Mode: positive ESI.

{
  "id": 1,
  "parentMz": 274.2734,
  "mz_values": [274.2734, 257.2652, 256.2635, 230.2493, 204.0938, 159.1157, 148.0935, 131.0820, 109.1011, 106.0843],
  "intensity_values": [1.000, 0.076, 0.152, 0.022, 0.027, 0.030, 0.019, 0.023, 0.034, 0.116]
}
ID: Composition C16H36NO2+; not identified further. Retention time: 4.9 min.

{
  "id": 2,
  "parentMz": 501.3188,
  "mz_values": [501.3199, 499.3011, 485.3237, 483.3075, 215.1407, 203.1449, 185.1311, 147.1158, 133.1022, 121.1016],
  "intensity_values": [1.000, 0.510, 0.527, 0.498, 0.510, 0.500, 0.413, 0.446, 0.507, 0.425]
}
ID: Composition C30H45O6+; not identified further. A better scan would help confirm this. Retention time: 4.8 min.

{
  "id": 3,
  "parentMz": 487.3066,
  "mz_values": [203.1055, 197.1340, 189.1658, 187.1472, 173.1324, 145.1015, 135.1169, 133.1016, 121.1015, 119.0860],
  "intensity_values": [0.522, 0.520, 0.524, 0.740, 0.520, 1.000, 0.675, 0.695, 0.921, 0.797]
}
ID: Composition C29H43O6+; not identified further. A better scan would help confirm this. Confidence 0.93. Retention time: 4.4 min.
Annotated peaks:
  203.1055 C13H15O2+
  187.1472 C14H19+
  173.1324 C13H17+
  135.1169 C10H15+
  119.0860 C9H11+

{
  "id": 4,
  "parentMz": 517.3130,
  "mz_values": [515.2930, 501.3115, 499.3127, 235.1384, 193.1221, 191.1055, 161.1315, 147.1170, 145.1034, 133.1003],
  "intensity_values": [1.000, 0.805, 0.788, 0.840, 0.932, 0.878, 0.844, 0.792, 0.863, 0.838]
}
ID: Ion formula probably C28H46NaO7+. A better scan would help confirm this. Confidence 0.80. Retention time: 4.8 min.
Annotated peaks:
  193.1221 C12H17O2+
  161.1315 C12H17+
  147.1170 C11H15+

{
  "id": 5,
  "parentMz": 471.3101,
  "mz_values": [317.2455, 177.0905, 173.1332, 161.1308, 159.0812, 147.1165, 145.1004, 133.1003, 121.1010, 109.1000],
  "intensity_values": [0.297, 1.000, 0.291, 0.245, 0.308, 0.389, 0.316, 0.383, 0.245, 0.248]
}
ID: Ion formula probably C29H43O5+. Confidence 0.82. Retention time: 4.8 min.
Annotated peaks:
  177.0905 C11H13O2+
  173.1332 C13H17+
  159.0812 C11H11O+
  147.1165 C11H15+

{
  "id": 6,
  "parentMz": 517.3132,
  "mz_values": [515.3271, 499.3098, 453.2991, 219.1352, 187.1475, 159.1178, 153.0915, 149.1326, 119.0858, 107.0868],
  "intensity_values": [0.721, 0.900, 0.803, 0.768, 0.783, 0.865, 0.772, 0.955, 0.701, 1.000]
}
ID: Ion formula probably C30H45O7+. A better scan would help confirm this. Retention time: 5.1 min.

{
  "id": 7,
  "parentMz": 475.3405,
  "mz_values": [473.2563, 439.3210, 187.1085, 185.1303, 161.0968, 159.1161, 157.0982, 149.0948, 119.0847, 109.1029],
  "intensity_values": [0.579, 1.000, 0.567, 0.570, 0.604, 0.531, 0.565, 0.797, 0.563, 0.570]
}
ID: Composition C29H47O5+; not identified further. Retention time: 4.5 min.

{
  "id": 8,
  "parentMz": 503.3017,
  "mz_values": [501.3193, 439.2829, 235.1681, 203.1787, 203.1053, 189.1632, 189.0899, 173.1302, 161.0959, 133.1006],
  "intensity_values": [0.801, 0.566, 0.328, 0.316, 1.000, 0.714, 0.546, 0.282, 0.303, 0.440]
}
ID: Ion C29H43O7+, likely [M+H]+ of C29H42O7; structure open. A better scan would help confirm this. Confidence 0.74. Retention time: 4.9 min.
Annotated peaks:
  439.2829 C28H39O4+
  235.1681 C15H23O2+
  203.1787 C15H23+
  189.1632 C14H21+
  189.0899 C12H13O2+
  161.0959 C11H13O+

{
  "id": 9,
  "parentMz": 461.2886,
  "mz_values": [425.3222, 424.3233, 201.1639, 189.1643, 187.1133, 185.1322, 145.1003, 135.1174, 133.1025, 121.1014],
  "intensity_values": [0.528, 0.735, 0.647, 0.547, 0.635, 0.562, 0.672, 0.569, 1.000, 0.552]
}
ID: Ion formula probably C27H41O6+. Retention time: 4.5 min.

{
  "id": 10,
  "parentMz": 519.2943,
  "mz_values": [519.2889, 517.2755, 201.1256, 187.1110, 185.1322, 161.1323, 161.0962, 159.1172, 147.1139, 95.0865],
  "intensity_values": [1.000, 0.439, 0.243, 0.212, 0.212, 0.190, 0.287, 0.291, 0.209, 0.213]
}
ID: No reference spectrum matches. Formula: undetermined. By mass alone: 161.1323 C12H17+, 159.1172 C12H15+. Retention time: 4.5 min.

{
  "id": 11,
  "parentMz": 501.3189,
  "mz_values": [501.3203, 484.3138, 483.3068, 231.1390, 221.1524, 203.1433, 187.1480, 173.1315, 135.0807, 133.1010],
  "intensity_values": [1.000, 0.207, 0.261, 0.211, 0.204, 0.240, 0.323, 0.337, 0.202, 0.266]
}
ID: Composition C30H45O6+; not identified further. A better scan would help confirm this. Confidence 0.94. Retention time: 4.5 min.
Annotated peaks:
  501.3203 C30H45O6+ (precursor)
  231.1390 C15H19O2+
  221.1524 C14H21O2+
  203.1433 C14H19O+
  187.1480 C14H19+
  173.1315 C13H17+
  135.0807 C9H11O+

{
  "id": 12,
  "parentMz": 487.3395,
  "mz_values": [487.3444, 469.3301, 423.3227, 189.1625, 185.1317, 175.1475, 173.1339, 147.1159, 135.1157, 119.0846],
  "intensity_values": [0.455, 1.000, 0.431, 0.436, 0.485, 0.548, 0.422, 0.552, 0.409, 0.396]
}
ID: Ion formula probably C30H47O5+. Confidence 0.87. Retention time: 4.8 min.
Annotated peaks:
  487.3444 C30H47O5+ (precursor)
  469.3301 C30H45O4+
  185.1317 C14H17+
  175.1475 C13H19+
  147.1159 C11H15+
  119.0846 C9H11+

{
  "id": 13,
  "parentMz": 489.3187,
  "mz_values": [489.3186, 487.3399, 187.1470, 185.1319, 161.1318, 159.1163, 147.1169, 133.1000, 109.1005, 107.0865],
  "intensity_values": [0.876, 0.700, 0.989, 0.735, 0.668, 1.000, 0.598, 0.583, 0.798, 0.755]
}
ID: Ion formula probably C29H45O6+. A better scan would help confirm this. Confidence 0.77. Retention time: 4.7 min.
Annotated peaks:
  489.3186 C29H45O6+ (precursor)
  187.1470 C14H19+
  185.1319 C14H17+
  161.1318 C12H17+
  159.1163 C12H15+
  147.1169 C11H15+
  109.1005 C8H13+

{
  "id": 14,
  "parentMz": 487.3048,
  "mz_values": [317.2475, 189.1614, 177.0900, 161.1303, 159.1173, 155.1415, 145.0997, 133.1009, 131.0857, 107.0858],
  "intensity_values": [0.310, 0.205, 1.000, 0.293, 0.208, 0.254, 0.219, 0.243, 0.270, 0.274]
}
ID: Composition C29H43O6+; not identified further. A better scan would help confirm this. Confidence 0.94. Retention time: 4.8 min.
Annotated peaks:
  317.2475 C21H33O2+
  177.0900 C11H13O2+
  159.1173 C12H15+
  131.0857 C10H11+
  107.0858 C8H11+

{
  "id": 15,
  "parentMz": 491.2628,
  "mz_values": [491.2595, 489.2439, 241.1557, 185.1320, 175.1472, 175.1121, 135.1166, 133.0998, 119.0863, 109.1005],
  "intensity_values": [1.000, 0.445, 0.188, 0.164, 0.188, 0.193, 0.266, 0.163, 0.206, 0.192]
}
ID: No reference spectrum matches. Formula: undetermined. By mass alone: 135.1166 C10H15+, 109.1005 C8H13+. Retention time: 4.3 min.

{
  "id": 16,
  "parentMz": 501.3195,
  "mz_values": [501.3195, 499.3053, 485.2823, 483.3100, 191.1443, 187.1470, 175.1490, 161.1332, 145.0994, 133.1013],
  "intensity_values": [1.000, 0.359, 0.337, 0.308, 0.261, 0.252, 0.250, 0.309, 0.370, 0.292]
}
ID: Composition C30H45O6+; not identified further. Retention time: 5.1 min.

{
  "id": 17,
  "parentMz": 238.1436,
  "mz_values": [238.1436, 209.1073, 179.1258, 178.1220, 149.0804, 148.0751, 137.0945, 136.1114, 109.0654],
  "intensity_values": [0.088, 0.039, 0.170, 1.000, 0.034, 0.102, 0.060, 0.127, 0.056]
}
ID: Ion C13H20NO3+, likely [M+H]+ of C13H19NO3; structure open. Confidence 0.84. Retention time: 4.6 min.
Annotated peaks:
  238.1436 C13H20NO3+ (precursor)
  178.1220 C11H16NO+
  148.0751 C9H10NO+
  136.1114 C9H14N+
  109.0654 C7H9O+

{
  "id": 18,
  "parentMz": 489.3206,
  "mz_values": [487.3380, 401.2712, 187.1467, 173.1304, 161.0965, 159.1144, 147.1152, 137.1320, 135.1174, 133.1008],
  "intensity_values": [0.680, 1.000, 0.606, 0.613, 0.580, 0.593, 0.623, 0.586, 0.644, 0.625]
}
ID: Ion formula probably C29H45O6+. Confidence 0.76. Retention time: 4.9 min.
Structure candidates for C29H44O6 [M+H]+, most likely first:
  CC(=O)OC1CC(=O)OC(C)(C)C2CCC3(C)C(CCC4C(C5(C)CCC(=O)O5)CCC43C)C12C, p=0.28
  something else, p=0.72
Annotated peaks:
  161.0965 C11H13O+
  137.1320 C10H17+
  135.1174 C10H15+

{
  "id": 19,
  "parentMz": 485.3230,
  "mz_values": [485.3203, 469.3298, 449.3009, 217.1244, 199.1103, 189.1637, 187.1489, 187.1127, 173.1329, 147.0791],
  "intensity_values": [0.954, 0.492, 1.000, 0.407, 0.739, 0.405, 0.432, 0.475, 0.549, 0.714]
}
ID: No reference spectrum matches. Formula: undetermined. Precursor loses 2 H2O to 449.3009. By mass alone: 173.1329 C13H17+. Retention time: 5.0 min.

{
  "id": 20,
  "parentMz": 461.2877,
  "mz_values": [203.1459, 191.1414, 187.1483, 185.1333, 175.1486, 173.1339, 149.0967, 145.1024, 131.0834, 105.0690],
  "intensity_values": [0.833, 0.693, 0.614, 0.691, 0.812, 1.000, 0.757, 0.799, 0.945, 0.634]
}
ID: Ion formula probably C25H42NaO6+. Confidence 0.58. Retention time: 4.4 min.
Annotated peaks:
  191.1414 C11H20NaO+
  187.1483 C14H19+
  185.1333 C14H17+
  175.1486 C13H19+
  149.0967 C10H13O+
  105.0690 C8H9+

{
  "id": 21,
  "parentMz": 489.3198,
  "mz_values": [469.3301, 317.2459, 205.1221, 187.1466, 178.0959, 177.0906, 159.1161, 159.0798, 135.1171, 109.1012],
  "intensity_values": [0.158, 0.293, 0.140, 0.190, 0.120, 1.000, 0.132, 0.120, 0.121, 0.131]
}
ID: Ion formula probably C29H45O6+. Confidence 0.79. Retention time: 4.8 min.
Annotated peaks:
  317.2459 C21H33O2+
  205.1221 C13H17O2+
  177.0906 C11H13O2+
  159.1161 C12H15+
  159.0798 C11H11O+
  135.1171 C10H15+
  109.1012 C8H13+

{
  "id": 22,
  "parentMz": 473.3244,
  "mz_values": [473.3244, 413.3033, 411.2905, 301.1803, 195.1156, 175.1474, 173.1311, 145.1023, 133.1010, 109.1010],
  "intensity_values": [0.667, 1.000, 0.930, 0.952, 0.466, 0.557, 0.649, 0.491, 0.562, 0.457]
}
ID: Ion formula probably C29H45O5+. Confidence 0.85. Retention time: 4.7 min.
Structure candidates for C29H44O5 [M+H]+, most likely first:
  Hecogenin acetate, CC(=O)OC1CCC2(C)C(CCC3C2CC(=O)C2(C)C3CC3OC4(CCC(C)CO4)C(C)C32)C1, p=0.34
  something else, p=0.66
Annotated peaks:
  473.3244 C29H45O5+ (precursor)
  413.3033 C27H41O3+
  411.2905 C27H39O3+
  301.1803 C19H25O3+
  175.1474 C13H19+
  109.1010 C8H13+

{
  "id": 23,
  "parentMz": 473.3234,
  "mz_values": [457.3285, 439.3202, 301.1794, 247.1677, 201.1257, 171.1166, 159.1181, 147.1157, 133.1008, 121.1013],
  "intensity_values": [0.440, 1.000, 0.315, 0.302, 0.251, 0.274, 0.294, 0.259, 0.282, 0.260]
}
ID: Ion formula probably C29H45O5+. A better scan would help confirm this. Retention time: 4.5 min.

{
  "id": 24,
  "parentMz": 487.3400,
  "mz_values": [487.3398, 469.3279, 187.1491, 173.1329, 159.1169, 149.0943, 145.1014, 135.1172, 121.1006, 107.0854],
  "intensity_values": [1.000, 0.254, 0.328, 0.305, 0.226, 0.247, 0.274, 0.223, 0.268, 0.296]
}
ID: Composition C30H47O5+; not identified further. A better scan would help confirm this. Confidence 0.98. Retention time: 4.4 min.
Annotated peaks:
  487.3398 C30H47O5+ (precursor)
  173.1329 C13H17+
  159.1169 C12H15+
  135.1172 C10H15+
  107.0854 C8H11+

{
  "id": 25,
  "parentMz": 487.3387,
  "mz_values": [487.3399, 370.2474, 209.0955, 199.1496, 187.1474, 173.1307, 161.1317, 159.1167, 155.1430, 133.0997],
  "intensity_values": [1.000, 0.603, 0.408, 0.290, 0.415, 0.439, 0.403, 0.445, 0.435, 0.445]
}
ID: Composition C30H47O5+; not identified further. A better scan would help confirm this. Confidence 0.93. Retention time: 5.1 min.
Annotated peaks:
  487.3399 C30H47O5+ (precursor)
  209.0955 C15H13O+
  187.1474 C14H19+
  161.1317 C12H17+
  159.1167 C12H15+
  155.1430 C10H19O+

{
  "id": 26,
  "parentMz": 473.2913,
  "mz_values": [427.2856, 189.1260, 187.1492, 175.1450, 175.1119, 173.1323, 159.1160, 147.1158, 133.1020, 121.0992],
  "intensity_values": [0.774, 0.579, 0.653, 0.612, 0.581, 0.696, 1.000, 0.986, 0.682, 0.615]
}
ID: Ion formula probably C28H41O6+. A better scan would help confirm this. Confidence 0.81. Retention time: 4.6 min.
Annotated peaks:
  427.2856 C27H39O4+
  175.1119 C12H15O+
  173.1323 C13H17+
  159.1160 C12H15+
  147.1158 C11H15+

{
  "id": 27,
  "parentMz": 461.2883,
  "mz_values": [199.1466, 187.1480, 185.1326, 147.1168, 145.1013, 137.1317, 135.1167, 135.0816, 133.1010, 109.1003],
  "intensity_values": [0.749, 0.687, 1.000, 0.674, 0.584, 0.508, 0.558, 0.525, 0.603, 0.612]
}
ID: Ion formula probably C27H41O6+. Confidence 0.66. Retention time: 4.5 min.
Annotated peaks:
  187.1480 C14H19+
  185.1326 C14H17+
  147.1168 C11H15+
  137.1317 C10H17+
  135.1167 C10H15+
  109.1003 C8H13+

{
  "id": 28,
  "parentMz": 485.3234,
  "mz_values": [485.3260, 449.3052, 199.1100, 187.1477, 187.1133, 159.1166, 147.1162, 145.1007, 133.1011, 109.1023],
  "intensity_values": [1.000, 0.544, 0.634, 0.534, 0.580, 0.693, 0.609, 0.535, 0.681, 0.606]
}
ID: Composition C30H45O5+; not identified further. A better scan would help confirm this. Confidence 0.92. Retention time: 5.0 min.
Annotated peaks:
  485.3260 C30H45O5+ (precursor)
  449.3052 C30H41O3+
  187.1477 C14H19+
  159.1166 C12H15+
  147.1162 C11H15+

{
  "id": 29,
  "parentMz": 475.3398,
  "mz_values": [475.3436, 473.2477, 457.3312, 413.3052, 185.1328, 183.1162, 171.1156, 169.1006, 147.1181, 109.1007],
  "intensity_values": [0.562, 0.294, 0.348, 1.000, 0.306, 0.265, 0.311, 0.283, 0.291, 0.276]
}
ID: Ion formula probably C29H47O5+. Confidence 0.84. Retention time: 4.7 min.
Annotated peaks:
  475.3436 C29H47O5+ (precursor)
  457.3312 C29H45O4+
  413.3052 C27H41O3+
  185.1328 C14H17+
  183.1162 C14H15+
  169.1006 C13H13+
  109.1007 C8H13+

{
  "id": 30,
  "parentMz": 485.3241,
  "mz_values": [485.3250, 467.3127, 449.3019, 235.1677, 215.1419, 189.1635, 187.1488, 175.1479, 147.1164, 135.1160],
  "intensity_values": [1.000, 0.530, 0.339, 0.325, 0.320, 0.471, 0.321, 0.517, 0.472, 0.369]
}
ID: Ion formula probably C30H45O5+. Confidence 0.86. Retention time: 5.0 min.
Annotated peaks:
  485.3250 C30H45O5+ (precursor)
  215.1419 C15H19O+
  189.1635 C14H21+
  187.1488 C14H19+
  175.1479 C13H19+
  147.1164 C11H15+
  135.1160 C10H15+

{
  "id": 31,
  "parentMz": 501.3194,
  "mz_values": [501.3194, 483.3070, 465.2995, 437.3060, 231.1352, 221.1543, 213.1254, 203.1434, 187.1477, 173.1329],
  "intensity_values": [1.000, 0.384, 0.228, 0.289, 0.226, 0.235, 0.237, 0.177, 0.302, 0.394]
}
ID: Ion C30H45O6+, likely [M+H]+ of C30H44O6; structure open. Confidence 0.84. Retention time: 4.5 min.
Annotated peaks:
  501.3194 C30H45O6+ (precursor)
  465.2995 C30H41O4+
  437.3060 C29H41O3+
  221.1543 C14H21O2+
  203.1434 C14H19O+
  187.1477 C14H19+
  173.1329 C13H17+

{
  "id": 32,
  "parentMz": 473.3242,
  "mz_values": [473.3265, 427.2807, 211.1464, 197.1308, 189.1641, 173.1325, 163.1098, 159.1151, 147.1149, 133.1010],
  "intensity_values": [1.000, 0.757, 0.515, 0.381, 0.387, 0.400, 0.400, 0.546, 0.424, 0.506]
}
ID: Ion formula probably C29H45O5+. Retention time: 4.3 min.

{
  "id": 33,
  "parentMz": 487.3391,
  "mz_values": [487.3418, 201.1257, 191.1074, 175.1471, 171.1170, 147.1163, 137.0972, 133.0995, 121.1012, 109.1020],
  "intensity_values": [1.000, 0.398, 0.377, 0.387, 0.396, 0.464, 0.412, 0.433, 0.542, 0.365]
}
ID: Composition C30H47O5+; not identified further. A better scan would help confirm this. Retention time: 4.5 min.

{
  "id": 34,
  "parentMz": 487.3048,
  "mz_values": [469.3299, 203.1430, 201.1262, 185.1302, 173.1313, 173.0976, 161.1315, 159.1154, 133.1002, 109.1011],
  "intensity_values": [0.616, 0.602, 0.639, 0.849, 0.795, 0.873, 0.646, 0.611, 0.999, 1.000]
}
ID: Composition C29H43O6+; not identified further. Retention time: 4.7 min.

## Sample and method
Sample origin: Atta texana
MS platform: maXis
Study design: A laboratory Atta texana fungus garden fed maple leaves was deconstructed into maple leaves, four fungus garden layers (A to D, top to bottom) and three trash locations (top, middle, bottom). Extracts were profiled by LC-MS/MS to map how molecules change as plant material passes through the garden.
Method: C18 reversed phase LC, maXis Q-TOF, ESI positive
Extract: dichloromethane-methanol (2:1)
Material: fungus garden
Setting: fungus garden layer C
Project: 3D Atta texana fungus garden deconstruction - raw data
